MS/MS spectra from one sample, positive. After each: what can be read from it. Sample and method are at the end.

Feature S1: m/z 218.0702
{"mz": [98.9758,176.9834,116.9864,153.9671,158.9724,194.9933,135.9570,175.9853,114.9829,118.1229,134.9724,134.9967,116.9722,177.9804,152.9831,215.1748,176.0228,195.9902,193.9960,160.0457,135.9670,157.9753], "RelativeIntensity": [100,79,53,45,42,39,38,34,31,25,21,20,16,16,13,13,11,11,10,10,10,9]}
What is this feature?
Unassigned. The spectrum may be mixed. Retention 148 s. Energy setting: 30.

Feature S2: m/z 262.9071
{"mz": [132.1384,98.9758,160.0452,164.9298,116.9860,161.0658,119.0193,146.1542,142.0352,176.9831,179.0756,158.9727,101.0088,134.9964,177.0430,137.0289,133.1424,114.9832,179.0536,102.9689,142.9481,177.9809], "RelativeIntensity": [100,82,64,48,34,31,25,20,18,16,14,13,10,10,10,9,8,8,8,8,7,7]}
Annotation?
Not annotated. The spectrum may be mixed. Retention 148 s. Energy setting: 30.

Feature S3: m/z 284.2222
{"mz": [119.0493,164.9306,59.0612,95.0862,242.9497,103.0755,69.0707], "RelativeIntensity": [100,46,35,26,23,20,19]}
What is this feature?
Best ion formula, uncertain: C16H30NO3+. This scan alone may not settle the call. (p = 0.83) The spectrum may be mixed. Retention 150 s. Energy setting: 30.
Peaks: 69.0707 C5H9+; 95.0862 C7H11+; 103.0755 C5H11O2+; 119.0493 C8H7O+

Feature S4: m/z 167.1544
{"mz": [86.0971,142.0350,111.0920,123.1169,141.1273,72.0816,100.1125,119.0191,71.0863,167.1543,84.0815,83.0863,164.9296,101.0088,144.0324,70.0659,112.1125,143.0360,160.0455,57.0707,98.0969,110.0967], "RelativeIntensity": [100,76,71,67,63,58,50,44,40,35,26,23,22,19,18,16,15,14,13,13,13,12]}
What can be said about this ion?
Ion formula C10H19N2+; adduct and structure open. This scan alone may not settle the call. (p = 0.91) The spectrum may be mixed. Retention 150 s. Energy setting: 30.
Peaks: 57.0707 C4H9+; 70.0659 C4H8N+ loss of C6H11N; 71.0863 C5H11+ loss of C5H8N2; 72.0816 C4H10N+ loss of C6H9N; 83.0863 C6H11+ loss of C4H8N2; 84.0815 C5H10N+ loss of C5H9N; 86.0971 C5H12N+ loss of C5H7N; 98.0969 C6H12N+ loss of C4H7N; 100.1125 C6H14N+ loss of C4H5N; 110.0967 C7H12N+ loss of C3H7N; 111.0920 C6H11N2+ loss of C4H8; 112.1125 C7H14N+ loss of C3H5N; 123.1169 C9H15+ loss of CH4N2; 167.1543 C10H19N2+ (precursor)

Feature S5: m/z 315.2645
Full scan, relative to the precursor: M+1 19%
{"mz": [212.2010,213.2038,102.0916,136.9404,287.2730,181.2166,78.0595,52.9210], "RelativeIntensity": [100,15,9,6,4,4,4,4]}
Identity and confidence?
Best ion formula, uncertain: C17H35N2O3+. This scan alone may not settle the call. (p = 0.70). Retention 152 s. Energy setting: 30.
Peaks: 102.0916 C5H12NO+; 212.2010 C13H26NO+
Chance of each structure: carboxymethyl-[3-(decanoylamino)propyl]-dimethylazanium, CCCCCCCCCC(=O)NCCC[N+](C)(C)CC(=O)O as [M]+ 8%; 2-[3-(decanoylamino)propyl-dimethylazaniumyl]acetate, CCCCCCCCCC(=O)NCCC[N+](C)(C)CC(=O)[O-] as [M+H]+ 3%; none of these 89%

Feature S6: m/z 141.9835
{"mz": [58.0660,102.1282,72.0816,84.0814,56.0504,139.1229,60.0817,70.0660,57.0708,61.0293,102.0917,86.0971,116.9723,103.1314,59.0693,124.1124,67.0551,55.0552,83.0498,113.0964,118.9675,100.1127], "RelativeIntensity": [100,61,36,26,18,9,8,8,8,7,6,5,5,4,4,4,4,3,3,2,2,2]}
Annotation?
No confident match or formula. The spectrum may be mixed. Retention 154 s. Energy setting: 30.

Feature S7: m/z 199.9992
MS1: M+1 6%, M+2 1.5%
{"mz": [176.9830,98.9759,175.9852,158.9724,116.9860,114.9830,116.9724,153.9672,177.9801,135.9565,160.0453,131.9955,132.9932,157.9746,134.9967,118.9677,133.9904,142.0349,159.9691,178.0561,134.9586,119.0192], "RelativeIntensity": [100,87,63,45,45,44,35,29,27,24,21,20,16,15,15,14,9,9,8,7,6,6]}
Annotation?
Likely inorganic or metal-containing ion. (p = 0.80). Retention 155 s. Energy setting: 30.

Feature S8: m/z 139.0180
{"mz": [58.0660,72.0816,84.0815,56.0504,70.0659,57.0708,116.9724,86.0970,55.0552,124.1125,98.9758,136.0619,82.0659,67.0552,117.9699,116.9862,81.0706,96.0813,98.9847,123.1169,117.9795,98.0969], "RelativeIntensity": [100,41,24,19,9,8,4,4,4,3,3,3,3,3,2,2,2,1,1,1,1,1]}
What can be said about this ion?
Unassigned. The spectrum may be mixed. Retention 156 s. Energy setting: 30.

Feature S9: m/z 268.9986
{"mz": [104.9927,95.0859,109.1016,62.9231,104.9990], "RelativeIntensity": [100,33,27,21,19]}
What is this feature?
Likely salt cluster ion: C6H9O6Na4+. This scan alone may not settle the call. (p = 0.95) The spectrum may be mixed. Retention 157 s. Energy setting: 30.

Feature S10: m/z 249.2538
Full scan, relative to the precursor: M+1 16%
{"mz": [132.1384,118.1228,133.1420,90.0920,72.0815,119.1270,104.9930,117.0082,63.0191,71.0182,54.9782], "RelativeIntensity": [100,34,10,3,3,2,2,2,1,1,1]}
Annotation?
Fragments with one fitting formula: 132.1384 C7H18NO+, 118.1228 C6H16NO+. Retention 159 s. Energy setting: 30.

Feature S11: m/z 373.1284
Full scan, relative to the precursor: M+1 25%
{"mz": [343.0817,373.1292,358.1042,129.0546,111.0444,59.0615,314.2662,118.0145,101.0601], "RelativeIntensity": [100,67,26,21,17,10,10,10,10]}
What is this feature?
Ion C20H21O7+, likely [M+H]+ of C20H20O7; structure open. (p = 0.90). Retention 161 s. Energy setting: 30.
Peaks: 101.0601 C5H9O2+; 111.0444 C6H7O2+; 129.0546 C6H9O3+; 343.0817 C18H15O7+ loss of C2H6; 373.1292 C20H21O7+ (precursor)
Chance of each structure for C20H20O7 [M+H]+: Tangeritin, COc1ccc(-c2cc(=O)c3c(OC)c(OC)c(OC)c(OC)c3o2)cc1 39%; 3,4',5,6,7-Pentamethoxyflavone, COc1ccc(-c2oc3cc(OC)c(OC)c(OC)c3c(=O)c2OC)cc1 5%; none of these 56%

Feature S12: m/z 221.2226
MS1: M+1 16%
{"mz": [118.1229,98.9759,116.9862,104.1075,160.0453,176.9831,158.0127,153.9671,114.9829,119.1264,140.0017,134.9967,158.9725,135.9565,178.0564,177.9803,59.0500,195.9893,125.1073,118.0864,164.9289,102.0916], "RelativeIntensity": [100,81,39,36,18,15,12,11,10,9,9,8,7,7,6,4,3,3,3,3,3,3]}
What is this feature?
Fragments with one fitting formula: 118.1229 C6H16NO+, 104.1075 C5H14NO+. Commonly read as 104.1075 (choline), though other structures fit. Retention 163 s. Energy setting: 30.

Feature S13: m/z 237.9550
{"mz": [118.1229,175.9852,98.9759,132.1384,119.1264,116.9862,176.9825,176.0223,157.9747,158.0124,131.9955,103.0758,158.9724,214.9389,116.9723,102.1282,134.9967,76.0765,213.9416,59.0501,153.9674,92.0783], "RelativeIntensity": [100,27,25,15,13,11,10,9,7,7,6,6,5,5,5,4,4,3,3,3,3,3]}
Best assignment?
No confident match or formula. The spectrum may be mixed. Retention 163 s. Energy setting: 30.

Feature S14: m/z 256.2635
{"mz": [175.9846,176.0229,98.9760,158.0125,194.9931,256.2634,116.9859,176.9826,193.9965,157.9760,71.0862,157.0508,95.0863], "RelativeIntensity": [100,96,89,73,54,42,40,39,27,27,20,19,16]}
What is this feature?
Fragments with one fitting formula: 71.0862 C5H11+. The spectrum may be mixed. Retention 163 s. Energy setting: 30.

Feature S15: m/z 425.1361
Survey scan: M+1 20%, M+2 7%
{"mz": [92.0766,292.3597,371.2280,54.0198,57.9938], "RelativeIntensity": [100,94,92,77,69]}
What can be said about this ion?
Ion formula C22H26KO6+; adduct and structure open. This ion alone may not settle the call. Much of the strong signal is not assigned to this ion. Retention 165 s. Energy setting: 30.

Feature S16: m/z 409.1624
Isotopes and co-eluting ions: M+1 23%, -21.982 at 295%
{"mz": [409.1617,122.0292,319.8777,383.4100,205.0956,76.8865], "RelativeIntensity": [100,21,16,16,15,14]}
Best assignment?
Ion formula C22H26NaO6+; adduct and structure open. This ion alone may not settle the call. Retention 165 s. Energy setting: 30.

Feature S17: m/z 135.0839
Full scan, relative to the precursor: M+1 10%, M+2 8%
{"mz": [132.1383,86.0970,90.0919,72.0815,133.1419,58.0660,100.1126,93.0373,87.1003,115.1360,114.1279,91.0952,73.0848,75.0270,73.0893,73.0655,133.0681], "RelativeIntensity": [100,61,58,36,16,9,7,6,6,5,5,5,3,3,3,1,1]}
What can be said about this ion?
Fragments with one fitting formula: 72.0815 C4H10N+. Retention 166 s. Energy setting: 30.

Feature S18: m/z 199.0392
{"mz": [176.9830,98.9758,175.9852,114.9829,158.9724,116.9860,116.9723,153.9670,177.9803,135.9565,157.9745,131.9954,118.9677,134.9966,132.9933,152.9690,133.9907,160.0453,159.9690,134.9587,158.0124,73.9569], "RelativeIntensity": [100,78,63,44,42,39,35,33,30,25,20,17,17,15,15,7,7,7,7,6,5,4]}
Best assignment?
Likely inorganic or metal-containing ion. (p = 0.80) The spectrum may be mixed. Retention 167 s. Energy setting: 30.

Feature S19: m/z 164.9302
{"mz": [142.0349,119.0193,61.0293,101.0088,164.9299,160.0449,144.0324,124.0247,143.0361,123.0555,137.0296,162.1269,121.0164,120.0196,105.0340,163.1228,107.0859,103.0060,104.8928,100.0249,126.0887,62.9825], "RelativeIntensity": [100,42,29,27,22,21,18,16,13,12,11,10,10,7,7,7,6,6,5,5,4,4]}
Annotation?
Unknown. The spectrum may be mixed. Retention 167 s. Energy setting: 30.

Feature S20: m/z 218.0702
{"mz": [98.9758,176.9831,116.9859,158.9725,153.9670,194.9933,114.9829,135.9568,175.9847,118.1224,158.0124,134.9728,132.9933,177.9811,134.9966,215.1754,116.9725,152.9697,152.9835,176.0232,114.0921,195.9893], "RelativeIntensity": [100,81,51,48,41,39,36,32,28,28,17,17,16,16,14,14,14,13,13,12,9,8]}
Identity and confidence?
Fragments with one fitting formula: 114.0921 C6H12NO+. The spectrum may be mixed. Retention 169 s. Energy setting: 30.

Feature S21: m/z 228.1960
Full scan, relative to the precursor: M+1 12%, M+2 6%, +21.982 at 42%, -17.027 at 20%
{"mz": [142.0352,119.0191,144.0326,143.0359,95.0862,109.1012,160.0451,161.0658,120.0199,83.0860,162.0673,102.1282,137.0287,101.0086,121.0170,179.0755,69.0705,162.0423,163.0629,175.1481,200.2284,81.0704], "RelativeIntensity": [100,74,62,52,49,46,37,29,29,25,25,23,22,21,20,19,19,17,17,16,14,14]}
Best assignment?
Ion formula C13H26NO2+; adduct and structure open. This scan alone may not settle the call. Much of the strong signal is not assigned to this ion. Retention 170 s. Energy setting: 30.

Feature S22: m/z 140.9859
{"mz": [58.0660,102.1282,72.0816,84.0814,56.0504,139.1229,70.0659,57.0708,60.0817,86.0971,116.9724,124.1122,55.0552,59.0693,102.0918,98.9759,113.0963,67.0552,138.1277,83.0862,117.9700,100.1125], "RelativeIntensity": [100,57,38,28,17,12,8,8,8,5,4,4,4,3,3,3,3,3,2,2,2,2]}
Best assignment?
No confident match or formula. The spectrum may be mixed. Retention 170 s. Energy setting: 30.

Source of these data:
Species: Homo sapiens
Acquired on: Thermo Q Exactive Orbitrap
Study design: Untargeted lipidomics of three human cell types (THP1, K562 and mobilized peripheral blood CD34+ cells) at baseline, focusing on phospholipids relevant to endosomal antiviral immunity. The design compares cell types, each with three replicates, in both ionisation polarities.
Material: cultured cells
Genotype: IFITM3 overexpression
Strain: THP1
This injection: chromatography: Reversed phase; ACQUITY UPLC HSS T3 (150 x 2.1mm,1.8um); group: THP1 Oe-IFITM3
Project: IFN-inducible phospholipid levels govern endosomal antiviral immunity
